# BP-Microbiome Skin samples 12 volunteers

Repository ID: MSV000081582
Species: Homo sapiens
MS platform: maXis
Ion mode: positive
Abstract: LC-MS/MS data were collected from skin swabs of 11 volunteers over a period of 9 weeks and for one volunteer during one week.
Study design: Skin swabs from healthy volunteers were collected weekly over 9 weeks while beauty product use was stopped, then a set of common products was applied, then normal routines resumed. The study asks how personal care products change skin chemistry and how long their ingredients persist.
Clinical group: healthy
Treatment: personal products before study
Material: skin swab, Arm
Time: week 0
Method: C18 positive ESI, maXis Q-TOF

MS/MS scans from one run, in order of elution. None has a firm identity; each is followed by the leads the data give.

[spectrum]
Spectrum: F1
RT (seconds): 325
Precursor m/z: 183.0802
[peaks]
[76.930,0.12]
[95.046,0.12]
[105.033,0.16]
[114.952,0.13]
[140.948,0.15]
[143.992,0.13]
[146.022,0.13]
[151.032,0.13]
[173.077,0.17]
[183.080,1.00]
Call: Ion formula probably C13H11O+. This scan alone may not settle the call. Much of the strong signal is not assigned to this ion.

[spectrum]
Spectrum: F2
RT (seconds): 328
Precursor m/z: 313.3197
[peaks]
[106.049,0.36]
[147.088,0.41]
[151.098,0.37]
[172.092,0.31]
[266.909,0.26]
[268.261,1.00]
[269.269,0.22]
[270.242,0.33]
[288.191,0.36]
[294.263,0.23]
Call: Precursor loses C2H7N to 268.261. Fragments with one fitting formula: 106.049 C3H8NO3+.

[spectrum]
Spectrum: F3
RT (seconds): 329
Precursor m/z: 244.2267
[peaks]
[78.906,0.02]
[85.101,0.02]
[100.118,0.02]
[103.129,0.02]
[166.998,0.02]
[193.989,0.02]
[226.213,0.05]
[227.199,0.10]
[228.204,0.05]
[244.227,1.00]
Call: Tentatively N-lauroylethanolamine, CCCCCCCCCCCC(=O)NCCO or a related isomer (C14H29NO2, [M+H]+).

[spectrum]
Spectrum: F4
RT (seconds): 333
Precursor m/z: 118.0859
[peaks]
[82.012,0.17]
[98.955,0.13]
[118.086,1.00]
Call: Ion formula probably C5H12NO2+. This scan alone may not settle the call.

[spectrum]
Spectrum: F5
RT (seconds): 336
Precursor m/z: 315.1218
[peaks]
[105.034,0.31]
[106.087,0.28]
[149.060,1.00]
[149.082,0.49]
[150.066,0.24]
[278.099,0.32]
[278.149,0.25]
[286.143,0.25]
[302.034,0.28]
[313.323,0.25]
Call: Ion formula C18H19O5+; adduct and structure open. This scan alone may not settle the call. Much of the strong signal is not assigned to this ion.

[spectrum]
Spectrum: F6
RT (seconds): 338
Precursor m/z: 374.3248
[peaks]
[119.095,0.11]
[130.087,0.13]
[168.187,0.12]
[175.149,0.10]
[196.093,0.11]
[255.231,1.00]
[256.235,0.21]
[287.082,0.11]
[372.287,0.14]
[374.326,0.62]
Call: Ion formula probably C21H44NO4+. This scan alone may not settle the call. (p = 0.88).
Peak formulas, by exact mass: 374.326 = precursor; 255.231 = C16H31O2+; 175.149 = C13H19+; 130.087 = C6H12NO2+

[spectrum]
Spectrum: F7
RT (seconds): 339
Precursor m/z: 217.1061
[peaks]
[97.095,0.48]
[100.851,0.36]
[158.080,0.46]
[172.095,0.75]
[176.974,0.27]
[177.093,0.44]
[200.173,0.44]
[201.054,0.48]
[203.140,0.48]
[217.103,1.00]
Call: Ion formula probably C6H13N6O3+. This scan alone may not settle the call.

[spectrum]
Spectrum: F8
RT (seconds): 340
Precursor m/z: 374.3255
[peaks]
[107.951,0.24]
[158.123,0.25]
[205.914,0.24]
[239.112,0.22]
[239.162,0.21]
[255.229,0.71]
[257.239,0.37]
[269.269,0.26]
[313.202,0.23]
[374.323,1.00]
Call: Ion formula probably C21H44NO4+. This scan alone may not settle the call. Much of the strong signal is not assigned to this ion.

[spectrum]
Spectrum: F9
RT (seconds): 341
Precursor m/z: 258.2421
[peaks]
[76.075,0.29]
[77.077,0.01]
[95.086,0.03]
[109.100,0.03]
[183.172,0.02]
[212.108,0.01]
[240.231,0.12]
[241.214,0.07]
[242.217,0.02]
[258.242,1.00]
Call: Ion formula C15H32NO2+; adduct and structure open. This scan alone may not settle the call. (p = 0.94).
Peak formulas, by exact mass: 258.242 = precursor; 240.231 = C15H30NO+ (loss of H2O); 109.100 = C8H13+; 95.086 = C7H11+; 76.075 = C3H10NO+

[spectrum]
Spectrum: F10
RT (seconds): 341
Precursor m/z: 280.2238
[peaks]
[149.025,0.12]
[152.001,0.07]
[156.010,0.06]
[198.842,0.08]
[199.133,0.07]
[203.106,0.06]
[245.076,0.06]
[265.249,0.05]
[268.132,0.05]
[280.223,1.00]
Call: Ion formula C15H31NNaO2+; adduct and structure open. This ion alone may not settle the call.

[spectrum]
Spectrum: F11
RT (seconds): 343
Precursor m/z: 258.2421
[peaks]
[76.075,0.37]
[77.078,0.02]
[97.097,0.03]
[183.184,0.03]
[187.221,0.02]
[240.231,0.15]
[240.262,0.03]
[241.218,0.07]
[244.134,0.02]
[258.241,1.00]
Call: C15H32NO2+; most likely C15H31NO2 as [M+H]+. No structure assigned. This scan alone may not settle the call. (p = 0.75).
Ranked candidates for C15H31NO2 [M+H]+: Lauric isopropanolamide, CCCCCCCCCCCC(=O)NCC(C)O: 0.17; N-(3-hydroxypropyl)dodecanamide, CCCCCCCCCCCC(=O)NCCCO: 0.09; NAE 13:0, CCCCCCCCCCCCC(=O)NCCO: 0.03; none of these: 0.71
Peak formulas, by exact mass: 258.241 = precursor; 240.231 = C15H30NO+ (loss of H2O); 76.075 = C3H10NO+

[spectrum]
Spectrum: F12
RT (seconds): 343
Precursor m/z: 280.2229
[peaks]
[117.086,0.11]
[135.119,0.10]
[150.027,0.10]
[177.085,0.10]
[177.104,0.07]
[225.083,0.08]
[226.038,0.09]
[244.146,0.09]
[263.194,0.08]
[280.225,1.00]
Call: Ion formula C15H31NNaO2+; adduct and structure open. This ion alone may not settle the call.

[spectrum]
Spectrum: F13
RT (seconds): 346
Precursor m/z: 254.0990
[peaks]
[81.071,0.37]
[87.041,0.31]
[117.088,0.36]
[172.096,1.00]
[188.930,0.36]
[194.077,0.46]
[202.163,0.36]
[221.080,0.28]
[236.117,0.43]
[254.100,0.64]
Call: Ion formula probably C10H17NNaO5+. This ion alone may not settle the call.

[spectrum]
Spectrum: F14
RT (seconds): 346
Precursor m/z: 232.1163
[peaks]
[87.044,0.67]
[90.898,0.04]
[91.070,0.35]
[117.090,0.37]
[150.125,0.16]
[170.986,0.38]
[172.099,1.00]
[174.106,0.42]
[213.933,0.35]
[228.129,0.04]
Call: Ion formula C10H18NO5+; adduct and structure open. This scan alone may not settle the call. Much of the strong signal is not assigned to this ion.

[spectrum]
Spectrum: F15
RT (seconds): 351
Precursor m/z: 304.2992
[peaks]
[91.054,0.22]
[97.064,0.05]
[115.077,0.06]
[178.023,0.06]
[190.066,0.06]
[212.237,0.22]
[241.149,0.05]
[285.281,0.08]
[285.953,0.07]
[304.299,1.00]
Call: Ion formula C21H38N+; adduct and structure open.

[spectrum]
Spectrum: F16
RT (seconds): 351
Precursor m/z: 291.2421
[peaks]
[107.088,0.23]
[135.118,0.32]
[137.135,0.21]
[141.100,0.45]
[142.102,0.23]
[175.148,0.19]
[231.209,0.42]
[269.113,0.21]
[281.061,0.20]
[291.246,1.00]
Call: Fragments with one fitting formula: 135.118 C10H15+.

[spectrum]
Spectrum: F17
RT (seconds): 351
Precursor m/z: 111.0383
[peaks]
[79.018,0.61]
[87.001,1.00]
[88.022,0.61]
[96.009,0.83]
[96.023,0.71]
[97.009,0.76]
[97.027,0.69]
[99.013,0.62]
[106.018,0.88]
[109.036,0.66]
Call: Unknown.

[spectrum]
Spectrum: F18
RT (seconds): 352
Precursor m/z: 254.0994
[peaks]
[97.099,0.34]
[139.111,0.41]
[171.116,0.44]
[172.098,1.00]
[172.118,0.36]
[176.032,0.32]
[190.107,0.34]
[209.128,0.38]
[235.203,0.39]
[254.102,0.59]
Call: Fragments with one fitting formula: 172.118 C6H14N5O+.

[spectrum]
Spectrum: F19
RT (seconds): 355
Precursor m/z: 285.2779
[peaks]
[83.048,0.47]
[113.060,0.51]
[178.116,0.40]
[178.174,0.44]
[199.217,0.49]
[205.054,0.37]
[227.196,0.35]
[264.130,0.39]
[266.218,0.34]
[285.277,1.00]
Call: Ion formula probably C18H37O2+. This scan alone may not settle the call. Much of the strong signal is not assigned to this ion.

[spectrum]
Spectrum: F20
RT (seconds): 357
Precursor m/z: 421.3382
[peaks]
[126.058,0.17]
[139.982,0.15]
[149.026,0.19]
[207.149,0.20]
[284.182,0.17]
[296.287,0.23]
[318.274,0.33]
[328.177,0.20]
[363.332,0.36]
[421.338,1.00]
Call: Ion formula probably C23H46N2NaO3+. This scan alone may not settle the call.

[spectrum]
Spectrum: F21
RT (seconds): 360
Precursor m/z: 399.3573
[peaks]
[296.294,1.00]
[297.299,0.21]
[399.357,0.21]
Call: [M+H]+ of C23H46N2O3; probably pendecamaine, CCCCCCCCCCCCCCCC(=O)NCCC[N+](C)(C)CC(=O)[O-] or a near isomer. This scan alone may not settle the call. (p = 0.75).
Ranked candidates for C23H46N2O3 [M+H]+: pendecamaine, CCCCCCCCCCCCCCCC(=O)NCCC[N+](C)(C)CC(=O)[O-]: 0.75; none of these: 0.25
Peak formulas, by exact mass: 399.357 = precursor; 296.294 = C19H38NO+

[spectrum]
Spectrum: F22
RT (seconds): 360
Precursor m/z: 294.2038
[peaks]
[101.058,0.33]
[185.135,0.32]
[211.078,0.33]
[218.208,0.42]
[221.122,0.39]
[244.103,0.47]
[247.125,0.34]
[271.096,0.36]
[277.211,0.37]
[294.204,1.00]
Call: Ion formula C15H29NNaO3+; adduct and structure open. This ion alone may not settle the call. Much of the strong signal is not assigned to this ion.

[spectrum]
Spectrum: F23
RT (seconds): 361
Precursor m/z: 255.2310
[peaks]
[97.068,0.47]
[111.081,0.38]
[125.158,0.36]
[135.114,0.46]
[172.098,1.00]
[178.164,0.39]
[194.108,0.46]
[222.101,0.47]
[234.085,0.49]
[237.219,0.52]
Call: Ion formula probably C16H31O2+. This scan alone may not settle the call. Much of the strong signal is not assigned to this ion.

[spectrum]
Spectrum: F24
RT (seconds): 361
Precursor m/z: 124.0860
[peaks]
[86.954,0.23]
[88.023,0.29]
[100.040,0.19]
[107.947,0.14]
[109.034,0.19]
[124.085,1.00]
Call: Ion formula C6H10N3+; adduct and structure open. This scan alone may not settle the call.

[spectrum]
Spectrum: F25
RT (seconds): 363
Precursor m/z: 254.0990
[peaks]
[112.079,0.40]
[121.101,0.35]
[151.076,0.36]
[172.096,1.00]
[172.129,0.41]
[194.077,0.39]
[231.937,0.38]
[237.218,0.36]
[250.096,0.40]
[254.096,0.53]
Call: Precursor loses C2H4O2 to 194.077.

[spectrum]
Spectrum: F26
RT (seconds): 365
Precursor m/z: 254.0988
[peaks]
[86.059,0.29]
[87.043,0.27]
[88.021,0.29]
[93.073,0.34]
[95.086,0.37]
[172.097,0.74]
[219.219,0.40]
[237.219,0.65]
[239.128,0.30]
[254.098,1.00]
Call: Fragments with one fitting formula: 95.086 C7H11+, 87.043 C4H7O2+, 86.059 C4H8NO+.

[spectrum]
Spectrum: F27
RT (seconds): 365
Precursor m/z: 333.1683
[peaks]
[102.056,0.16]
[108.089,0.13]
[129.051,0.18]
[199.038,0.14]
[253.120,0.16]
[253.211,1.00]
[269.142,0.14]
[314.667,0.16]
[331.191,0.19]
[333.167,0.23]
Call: Precursor loses SO3 to 253.211. Fragments with one fitting formula: 102.056 C4H8NO2+.

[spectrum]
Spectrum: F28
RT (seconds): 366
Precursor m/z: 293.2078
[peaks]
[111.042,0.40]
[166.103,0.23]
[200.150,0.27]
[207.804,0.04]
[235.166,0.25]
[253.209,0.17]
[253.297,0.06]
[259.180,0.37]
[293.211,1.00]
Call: Ion formula probably C16H30NaO3+. This ion alone may not settle the call.

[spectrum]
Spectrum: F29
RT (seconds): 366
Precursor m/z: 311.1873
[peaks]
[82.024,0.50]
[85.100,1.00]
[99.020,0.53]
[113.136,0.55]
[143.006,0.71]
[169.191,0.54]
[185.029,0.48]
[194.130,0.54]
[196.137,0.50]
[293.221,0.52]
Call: Fragments with one fitting formula: 85.100 C6H13+.

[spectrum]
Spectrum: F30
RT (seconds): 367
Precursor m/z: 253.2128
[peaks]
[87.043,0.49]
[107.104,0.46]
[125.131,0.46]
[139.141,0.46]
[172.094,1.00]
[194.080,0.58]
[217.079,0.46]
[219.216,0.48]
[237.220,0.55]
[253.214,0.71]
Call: Fragments with one fitting formula: 125.131 C9H17+, 87.043 C4H7O2+.

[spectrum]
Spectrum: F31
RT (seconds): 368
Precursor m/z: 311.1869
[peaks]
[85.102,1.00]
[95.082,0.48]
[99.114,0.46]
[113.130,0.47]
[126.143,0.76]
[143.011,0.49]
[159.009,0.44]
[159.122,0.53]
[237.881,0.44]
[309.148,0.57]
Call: Fragments with one fitting formula: 85.102 C6H13+.

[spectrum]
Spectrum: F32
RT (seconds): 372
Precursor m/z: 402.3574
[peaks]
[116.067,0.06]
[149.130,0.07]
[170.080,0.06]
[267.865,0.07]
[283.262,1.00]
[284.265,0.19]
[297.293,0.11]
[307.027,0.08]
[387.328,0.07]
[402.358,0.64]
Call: Tentatively 2-hexadecanoyloxyethyl-bis(2-hydroxyethyl)-methylazanium, CCCCCCCCCCCCCCCC(=O)OCC[N+](C)(CCO)CCO or a related isomer (C23H48NO4, [M]+). This scan alone may not settle the call. (p = 0.64).
Ranked candidates: 2-hexadecanoyloxyethyl-bis(2-hydroxyethyl)-methylazanium, CCCCCCCCCCCCCCCC(=O)OCC[N+](C)(CCO)CCO as [M]+: 0.64; 2-[2-[2-(methylamino)ethoxy]ethoxy]ethyl hexadecanoate, CCCCCCCCCCCCCCCC(=O)OCCOCCOCCNC as [M+H]+: 0.03; none of these: 0.33
Peak formulas, by exact mass: 402.358 = precursor; 283.262 = C18H35O2+

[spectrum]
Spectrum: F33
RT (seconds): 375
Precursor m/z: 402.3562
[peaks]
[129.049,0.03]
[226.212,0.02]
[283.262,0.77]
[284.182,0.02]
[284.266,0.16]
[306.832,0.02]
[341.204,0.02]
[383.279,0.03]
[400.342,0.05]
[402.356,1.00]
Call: Tentatively 2-hexadecanoyloxyethyl-bis(2-hydroxyethyl)-methylazanium, CCCCCCCCCCCCCCCC(=O)OCC[N+](C)(CCO)CCO or a related isomer (C23H48NO4, [M]+). This scan alone may not settle the call. (p = 0.64).
Ranked candidates: 2-hexadecanoyloxyethyl-bis(2-hydroxyethyl)-methylazanium, CCCCCCCCCCCCCCCC(=O)OCC[N+](C)(CCO)CCO as [M]+: 0.64; 2-[2-[2-(methylamino)ethoxy]ethoxy]ethyl hexadecanoate, CCCCCCCCCCCCCCCC(=O)OCCOCCOCCNC as [M+H]+: 0.03; none of these: 0.33
Peak formulas, by exact mass: 402.356 = precursor; 283.262 = C18H35O2+

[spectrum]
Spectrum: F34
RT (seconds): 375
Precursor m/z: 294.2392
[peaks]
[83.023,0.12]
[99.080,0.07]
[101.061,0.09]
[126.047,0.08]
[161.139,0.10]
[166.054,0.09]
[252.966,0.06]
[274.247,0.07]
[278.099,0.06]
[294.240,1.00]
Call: Ion formula C16H33NNaO2+; adduct and structure open. This ion alone may not settle the call.
